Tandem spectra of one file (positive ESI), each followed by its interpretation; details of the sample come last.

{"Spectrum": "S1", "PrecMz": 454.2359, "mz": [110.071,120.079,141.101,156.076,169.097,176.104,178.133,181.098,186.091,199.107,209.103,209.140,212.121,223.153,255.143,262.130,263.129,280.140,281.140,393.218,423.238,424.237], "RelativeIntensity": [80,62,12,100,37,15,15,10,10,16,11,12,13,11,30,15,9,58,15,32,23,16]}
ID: Not annotated. Retention time: 2.6 min.

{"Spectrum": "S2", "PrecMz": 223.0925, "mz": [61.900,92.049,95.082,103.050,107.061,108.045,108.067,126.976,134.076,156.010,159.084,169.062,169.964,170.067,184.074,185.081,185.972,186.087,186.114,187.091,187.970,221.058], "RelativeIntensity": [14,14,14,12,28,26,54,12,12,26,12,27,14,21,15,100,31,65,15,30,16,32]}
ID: Precursor loses 3 H2O to 169.062. Retention time: 2.7 min.

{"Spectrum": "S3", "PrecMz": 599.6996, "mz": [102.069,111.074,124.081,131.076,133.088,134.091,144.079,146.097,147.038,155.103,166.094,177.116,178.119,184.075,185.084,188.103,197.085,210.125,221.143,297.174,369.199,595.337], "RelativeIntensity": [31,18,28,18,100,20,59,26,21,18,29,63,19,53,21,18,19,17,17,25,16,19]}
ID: Fragments with one fitting formula: 146.097 C10H12N+. Retention time: 3.0 min.

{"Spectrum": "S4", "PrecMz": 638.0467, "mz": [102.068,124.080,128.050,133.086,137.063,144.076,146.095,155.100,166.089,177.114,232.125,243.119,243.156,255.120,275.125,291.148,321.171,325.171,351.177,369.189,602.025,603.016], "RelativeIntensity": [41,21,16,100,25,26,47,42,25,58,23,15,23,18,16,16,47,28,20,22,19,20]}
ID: Precursor loses 2 H2O to 602.025. Fragments with one fitting formula: 128.050 C9H6N+. Retention time: 3.1 min.

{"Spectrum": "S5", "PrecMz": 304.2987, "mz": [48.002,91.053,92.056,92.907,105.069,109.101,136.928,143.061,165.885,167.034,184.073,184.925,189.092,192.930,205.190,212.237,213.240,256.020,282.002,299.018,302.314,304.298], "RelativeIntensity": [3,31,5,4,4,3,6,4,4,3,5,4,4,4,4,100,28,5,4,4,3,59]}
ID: Composition C21H38N+; not identified further. Likely class: Benzene and substituted derivatives. This scan alone may not settle the call. Confidence 0.97. Retention time: 5.9 min.
Assigned peaks: m/z 304.298 C21H38N+ (precursor) | m/z 212.237 C14H30N+ | m/z 91.053 C7H7+

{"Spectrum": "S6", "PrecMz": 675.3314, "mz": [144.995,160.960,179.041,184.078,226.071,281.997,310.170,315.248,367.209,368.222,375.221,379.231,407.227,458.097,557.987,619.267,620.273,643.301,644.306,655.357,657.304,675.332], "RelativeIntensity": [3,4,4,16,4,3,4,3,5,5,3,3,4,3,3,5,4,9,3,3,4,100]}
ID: Precursor loses CH4O to 643.301, C4H8 to 619.267. Retention time: 10.4 min.

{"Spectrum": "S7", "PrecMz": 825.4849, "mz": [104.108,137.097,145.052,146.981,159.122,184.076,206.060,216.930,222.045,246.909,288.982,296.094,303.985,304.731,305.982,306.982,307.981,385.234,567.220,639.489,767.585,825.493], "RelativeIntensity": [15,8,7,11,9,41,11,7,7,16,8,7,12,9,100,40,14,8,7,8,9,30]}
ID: Fragments with one fitting formula: 137.097 C9H13O+, 104.108 C5H14NO+. Retention time: 10.9 min.

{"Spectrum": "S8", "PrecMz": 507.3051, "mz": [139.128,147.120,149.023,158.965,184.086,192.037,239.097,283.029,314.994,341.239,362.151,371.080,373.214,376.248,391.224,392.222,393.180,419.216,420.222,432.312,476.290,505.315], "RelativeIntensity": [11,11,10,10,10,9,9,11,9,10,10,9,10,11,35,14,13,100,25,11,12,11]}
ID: Formula candidates: C27H43N2O7+, score 0.09. Retention time: 11.3 min.

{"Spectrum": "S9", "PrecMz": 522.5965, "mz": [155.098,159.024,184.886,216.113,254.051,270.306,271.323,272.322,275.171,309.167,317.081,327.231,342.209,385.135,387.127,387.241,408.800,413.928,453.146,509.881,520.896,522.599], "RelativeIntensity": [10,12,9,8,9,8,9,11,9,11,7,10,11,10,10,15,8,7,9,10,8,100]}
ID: Tentative composition C36H76N+. Retention time: 14.2 min.

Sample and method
Organism or sample type: Homo sapiens
MS platform: maXis
Material: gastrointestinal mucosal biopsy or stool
Method: organic extract, maXis
Study: Human dataset
